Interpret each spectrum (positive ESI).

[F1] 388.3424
strong (>30%): 97.065 [C6H9O+] 123.081 232.191 [C12H26NO3+] 388.343 [C22H46NO4+ precursor]
medium (5-30%): 74.097 [C4H12N+] 95.086 [C7H11+] 99.044 [C5H7O2+] 109.065 [C7H9O+] 109.101 [C8H13+] 113.060 [C6H9O2+] 121.101 [C9H13+] 123.117 [C9H15+] 137.097 [C9H13O+] 243.100
Best ion formula, uncertain: C22H46NO4+. This scan alone may not settle the call. Confidence 0.84. Eluted at 4.1 min.

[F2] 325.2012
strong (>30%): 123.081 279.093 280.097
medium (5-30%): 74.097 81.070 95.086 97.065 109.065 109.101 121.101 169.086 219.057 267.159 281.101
Best ion formula, uncertain: C18H29O5+. Much of the strong signal is not assigned to this ion. Eluted at 4.2 min.

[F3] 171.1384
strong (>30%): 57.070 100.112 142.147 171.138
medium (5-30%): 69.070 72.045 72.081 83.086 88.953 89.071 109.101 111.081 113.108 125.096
Ion C10H19O2+, likely [M+H]+ of C10H18O2; structure open. Eluted at 4.2 min.

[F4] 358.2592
strong (>30%): 74.097 95.086 [C7H11+] 97.065 [C6H9O+] 109.102 [C8H13+] 118.087 121.102 [C9H13+] 123.081 137.097 [C9H13O+] 163.076 [C10H11O2+]
medium (5-30%): 99.044 [C5H7O2+] 105.034 [C7H5O+] 107.086 [C8H11+] 111.081 [C7H11O+] 113.060 [C6H9O2+]
Best ion formula, uncertain: C19H36NO5+. Confidence 0.65. Eluted at 4.2 min.

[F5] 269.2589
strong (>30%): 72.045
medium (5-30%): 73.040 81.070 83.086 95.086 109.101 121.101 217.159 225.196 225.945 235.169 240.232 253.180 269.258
Tentative formulas, best first: C16H33N2O+ 0.40. Low-mass fragments fit 109.101 C8H13+, 95.086 C7H11+, 83.086 C6H11+, 81.070 C6H9+, 73.040 C2H5N2O+, 72.045 C3H6NO+. Eluted at 4.2 min.

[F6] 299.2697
strong (>30%): 61.040 73.040 [C2H5N2O+] 74.097 [C4H12N+] 81.070 [C6H9+] 83.086 [C6H11+] 95.086 [C7H11+] 109.101 [C8H13+] 123.081 123.117 [C9H15+] 221.227 [C16H29+ (CH6N2O2 lost)] 247.169 265.180 269.259 [C16H33N2O+ (CH2O lost)] 281.259 [C17H33N2O+ (H2O lost)]
Best ion formula, uncertain: C17H35N2O2+. This spectrum alone may not be enough to confirm it. Confidence 0.53. Eluted at 4.2 min.

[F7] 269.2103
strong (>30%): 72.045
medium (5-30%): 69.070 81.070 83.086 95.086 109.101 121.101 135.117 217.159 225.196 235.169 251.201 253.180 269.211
Precursor loses H2O to 251.201. Low-mass fragments fit 135.117 C10H15+, 121.101 C9H13+, 109.101 C8H13+, 95.086 C7H11+, 83.086 C6H11+, 81.070 C6H9+, 69.070 C5H9+. Eluted at 4.2 min.

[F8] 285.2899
strong (>30%): 240.233 [C15H30NO+ (C2H7N lost)] 285.290 [C17H37N2O+ precursor]
medium (5-30%): 57.070 [C4H9+] 69.070 [C5H9+] 71.086 [C5H11+] 81.070 [C6H9+] 83.086 [C6H11+] 95.086 [C7H11+] 97.101 [C7H13+] 109.101 [C8H13+] 223.170 240.196 241.236
weak (<5%): 111.117 [C8H15+]
Ion C17H37N2O+, likely [M+H]+ of C17H36N2O; structure open. This scan alone may not settle the call. Confidence 0.84. Eluted at 4.2 min.
Structure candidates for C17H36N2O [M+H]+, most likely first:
N-[3-(Dimethylamino)propyl]dodecanamide, CCCCCCCCCCCC(=O)NCCCN(C)C, p=16%
something else, p=84%

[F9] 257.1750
strong (>30%): 69.070 [C5H9+] 81.070 [C6H9+] 83.086 [C6H11+] 85.065 [C5H9O+] 95.086 [C7H11+] 99.081 [C6H11O+] 109.101 [C8H13+] 121.101 [C9H13+] 123.117 [C9H15+] 212.201 223.170 241.180 241.228 257.175 [C14H25O4+ precursor]
Ion C14H25O4+, likely [M+H]+ of C14H24O4; structure open. Confidence 0.83. Eluted at 4.3 min.

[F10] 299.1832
strong (>30%): 299.183 [C14H28NaO5+ precursor]
medium (5-30%): 61.040 69.070 [C5H9+] 73.040 74.097 83.086 [C6H11+] 95.086 [C7H11+] 109.101 [C8H13+] 121.101 [C9H13+] 123.081 123.117 [C9H15+] 240.232 265.180 269.259
Ion C14H28NaO5+, likely [M+Na]+ of C14H28O5; structure open. Another ion of the same compound would help confirm this. Confidence 0.88. Eluted at 4.3 min.

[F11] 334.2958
strong (>30%): 89.060 151.097 [C6H15O4+] 334.295 [C18H40NO4+ precursor]
medium (5-30%): 69.070 [C5H9+] 83.086 [C6H11+] 88.076 90.977 95.086 [C7H11+] 97.101 [C7H13+] 107.070 [C4H11O3+] 109.101 [C8H13+] 123.081 149.060 242.248 [C15H32NO+ (C3H8O3 lost)]
Best ion formula, uncertain: C18H40NO4+. Confidence 0.79. Eluted at 4.3 min.

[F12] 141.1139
strong (>30%): 85.076 [C4H9N2+ (C2H4N2 lost)] 112.087 [C5H10N3+ (CH3N lost)] 141.114 [C6H13N4+ precursor]
medium (5-30%): 58.066 [C3H8N+ (C3H5N3 lost)] 71.061 [C3H7N2+ (C3H6N2 lost)] 98.071 [C4H8N3+ (C2H5N lost)] 100.112
weak (<5%): 70.066 [C4H8N+ (C2H5N3 lost)] 72.081 [C4H10N+ (C2H3N3 lost)] 95.086 97.065 113.091 113.964 114.115
Likely Methenamine, C1N2CN3CN1CN(C2)C3 or a close isomer (C6H12N4, [M+H]+). Class: Diazinanes. Confidence 0.87. Eluted at 4.4 min.
Structure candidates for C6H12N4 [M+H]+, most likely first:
Methenamine, C1N2CN3CN1CN(C2)C3, p=43%
something else, p=57%

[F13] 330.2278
strong (>30%): 149.060 [C9H9O2+]
medium (5-30%): 74.097 [C4H12N+] 83.086 [C6H11+] 95.086 [C7H11+] 97.065 [C6H9O+] 105.034 [C7H5O+] 107.086 [C8H11+] 109.101 [C8H13+] 111.081 [C7H11O+] 121.101 [C9H13+] 123.081 125.096 [C8H13O+] 135.117 [C10H15+] 137.097 [C9H13O+]
Best ion formula, uncertain: C17H32NO5+. Confidence 0.89. Eluted at 4.4 min.
Structure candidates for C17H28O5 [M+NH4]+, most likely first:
Methynolide, CCC1OC(=O)C(C)C(O)C(C)CC(C)C(=O)C=CC1(C)O, p=13%
something else, p=87%

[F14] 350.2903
strong (>30%): 89.060 151.097 [C6H15O4+]
medium (5-30%): 74.097 85.065 [C5H9O+] 90.977 95.086 [C7H11+] 97.101 [C7H13+] 99.081 [C6H11O+] 109.102 [C8H13+] 123.081 133.086 179.107 [C11H15O2+] 219.175 [C15H23O+] 262.180
Best ion formula, uncertain: C18H40NO5+. Confidence 0.65. Eluted at 4.4 min.

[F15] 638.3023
strong (>30%): 69.034 [C4H5O+]
medium (5-30%): 87.044 [C4H7O2+] 91.891 113.060 [C6H9O2+] 123.081 155.070 [C8H11O3+] 163.158 173.082 [C8H13O4+] 242.232 259.116 345.155 [C16H25O8+] 366.112 495.299 505.309
[M+NH4]+ of C28H44O15, probably CC(O)CC(=O)OC(C)CC(=O)OC(C)CC(=O)OC(C)CC(=O)OC(C)CC(=O)OC(C)CC(=O)OC(C)CC(=O)O. Class: Carboxylic acids and derivatives. Confidence 0.74. Eluted at 4.4 min.
Structure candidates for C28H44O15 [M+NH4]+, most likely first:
CC(O)CC(=O)OC(C)CC(=O)OC(C)CC(=O)OC(C)CC(=O)OC(C)CC(=O)OC(C)CC(=O)OC(C)CC(=O)O, p=74%
something else, p=26%

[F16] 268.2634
strong (>30%): 57.070 [C4H9+] 69.070 [C5H9+] 71.086 [C5H11+] 73.040 81.070 [C6H9+] 83.086 [C6H11+] 95.086 [C7H11+] 97.101 [C7H13+] 109.101 [C8H13+] 111.117 [C8H15+] 163.076 225.196 226.253 [C15H32N+ (C2H2O lost)] 268.264 [C17H34NO+ precursor]
Ion formula C17H34NO+; adduct and structure open. This scan alone may not settle the call. Confidence 0.95. Eluted at 4.4 min.

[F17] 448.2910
strong (>30%): 97.065 [C6H9O+] 225.196
medium (5-30%): 81.070 [C6H9+] 89.060 [C4H9O2+] 95.086 [C7H11+] 99.044 [C5H7O2+] 99.081 [C6H11O+] 109.065 [C7H9O+] 109.101 [C8H13+] 111.081 [C7H11O+] 113.060 [C6H9O2+] 123.081 137.097 [C9H13O+] 182.191 [C12H24N+]
Ion formula C22H42NO8+; adduct and structure open. Confidence 0.93. Eluted at 4.4 min.

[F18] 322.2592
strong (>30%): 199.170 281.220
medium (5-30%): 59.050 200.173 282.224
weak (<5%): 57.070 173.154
Ion formula C16H36NO5+; adduct and structure open. Much of the strong signal is not assigned to this ion. Eluted at 4.5 min.

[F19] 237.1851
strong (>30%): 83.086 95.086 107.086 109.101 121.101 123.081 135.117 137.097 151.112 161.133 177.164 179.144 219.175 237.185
Precursor loses H2O to 219.175, C2H4O2 to 177.164. Low-mass fragments fit 161.133 C12H17+, 151.112 C10H15O+, 137.097 C9H13O+, 135.117 C10H15+, 121.101 C9H13+, 109.101 C8H13+, 107.086 C8H11+, 95.086 C7H11+, 83.086 C6H11+. Eluted at 4.5 min.

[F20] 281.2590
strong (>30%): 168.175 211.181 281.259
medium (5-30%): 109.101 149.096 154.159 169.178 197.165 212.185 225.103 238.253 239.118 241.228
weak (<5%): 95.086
Tentative formulas, best first: C17H33N2O+ 0.30. Precursor loses HNCO to 238.253. Low-mass fragments fit 168.175 C11H22N+, 154.159 C10H20N+, 109.101 C8H13+. Eluted at 4.5 min.

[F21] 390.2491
strong (>30%): 149.024 [C8H5O3+]
medium (5-30%): 57.070 [C4H9+] 71.086 [C5H11+] 167.034 [C8H7O4+]
weak (<5%): 97.065 121.101 123.081 150.027
Best ion formula, uncertain: C19H36NO7+. This spectrum alone may not be enough to confirm it. Confidence 0.63. Eluted at 4.5 min.

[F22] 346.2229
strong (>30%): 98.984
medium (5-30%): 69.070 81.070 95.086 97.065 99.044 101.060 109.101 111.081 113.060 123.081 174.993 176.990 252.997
Best ion formula, uncertain: C17H32NO6+. This scan alone may not settle the call. Much of the strong signal is not assigned to this ion. Eluted at 4.5 min.

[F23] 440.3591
strong (>30%): 89.060 [C4H9O2+] 133.086 [C6H13O3+] 239.149 [C10H23O6+]
medium (5-30%): 69.070 [C5H9+] 83.086 [C6H11+] 90.977 97.101 [C7H13+] 111.117 [C8H15+] 123.042 123.081 151.097 [C6H15O4+] 177.113 [C8H17O4+] 195.123 [C8H19O5+] 240.153
Ion C22H50NO7+, likely [M+NH4]+ of C22H46O7; structure open. Confidence 0.92. Eluted at 4.6 min.
Structure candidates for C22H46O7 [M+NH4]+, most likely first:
OCCCCCCCCCCCCOCCOCCOCCOCCOCCO, p=21%
CCCCCCCCCCC(O)COCCOCCOCCOCCOCCO, p=5%
something else, p=74%

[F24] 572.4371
strong (>30%): 89.060 [C4H9O2+] 133.086 [C6H13O3+]
medium (5-30%): 69.070 [C5H9+] 83.086 [C6H11+] 87.044 [C4H7O2+] 97.101 [C7H13+] 151.097 [C6H15O4+] 177.112 [C8H17O4+] 195.123 [C8H19O5+] 239.149 [C10H23O6+] 371.228 [C16H35O9+] 372.232
weak (<5%): 123.081 283.175 [C12H27O7+]
Ion C28H62NO10+, likely [M+NH4]+ of C28H58O10; structure open. Confidence 0.95. Eluted at 4.6 min.
Structure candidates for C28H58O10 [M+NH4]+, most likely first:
CCCCCCCCCCC(O)COCCOCCOCCOCCOCCOCCOCCOCCO, p=19%
OCCCCCCCCCCCCOCCOCCOCCOCCOCCOCCOCCOCCO (in silico), p=11%
something else, p=70%

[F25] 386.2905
strong (>30%): 74.097 109.101 [C8H13+] 115.087 123.081
medium (5-30%): 70.065 95.086 [C7H11+] 97.065 [C6H9O+] 99.044 [C5H7O2+] 107.086 [C8H11+] 121.101 [C9H13+] 123.117 [C9H15+] 125.096 [C8H13O+] 149.133 [C11H17+] 301.175
Best ion formula, uncertain: C21H40NO5+. Confidence 0.79. Eluted at 4.6 min.

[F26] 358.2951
strong (>30%): 70.066 74.097 95.086 [C7H11+] 98.984 109.101 [C8H13+] 163.076 [C10H11O2+]
medium (5-30%): 81.070 [C6H9+] 97.065 [C6H9O+] 105.034 [C7H5O+] 113.060 [C6H9O2+] 121.101 [C9H13+] 123.081 123.117 [C9H15+] 174.992
Best ion formula, uncertain: C20H40NO4+. This scan alone may not settle the call. Confidence 0.90. Eluted at 4.6 min.

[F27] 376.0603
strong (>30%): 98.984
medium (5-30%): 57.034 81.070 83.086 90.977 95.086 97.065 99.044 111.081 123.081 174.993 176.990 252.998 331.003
Low-mass fragments fit 111.081 C7H11O+, 99.044 C5H7O2+, 97.065 C6H9O+, 95.086 C7H11+, 83.086 C6H11+, 81.070 C6H9+, 57.034 C3H5O+. Eluted at 4.6 min.

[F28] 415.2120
strong (>30%): 73.029 [C3H5O2+] 119.086 [C9H11+]
medium (5-30%): 74.097 83.086 [C6H11+] 90.977 95.086 [C7H11+] 97.065 [C6H9O+] 99.044 [C5H7O2+] 107.086 [C8H11+] 109.101 [C8H13+] 111.044 [C6H7O2+] 123.081 135.081 [C9H11O+] 137.097 [C9H13O+]
Best ion formula, uncertain: C24H31O6+. Confidence 0.88. Eluted at 4.6 min.
Structure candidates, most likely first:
COCC(Cc1ccc(OC)c(OC)c1)C(COC)Cc1cc(OC)c2c(c1)OCO2 as [M+H-H2O]+, p=30%
Dimethyldibenzylidene sorbitol, Cc1ccc(C2OC3COC(c4ccc(C)c(C)c4)OC3C(C(O)CO)O2)cc1C as [M+H]+, p=3%
something else, p=67%

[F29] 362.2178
strong (>30%): 69.070 [C5H9+] 90.977 97.065 [C6H9O+] 99.044 [C5H7O2+] 101.060 [C5H9O2+] 111.081 [C7H11O+] 113.060 [C6H9O2+] 123.081 151.097 [C6H15O4+] 158.964
medium (5-30%): 55.055 [C4H7+] 57.034 [C3H5O+] 67.055 [C5H7+] 85.065 [C5H9O+]
Ion C17H32NO7+, likely [M+NH4]+ of C17H28O7; structure open. Confidence 0.89. Eluted at 4.7 min.

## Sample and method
Mass spectrometer: Q Exactive
Sample: run type: blank
Data set: U19 T1000 Serum Untargeted Metabolomics
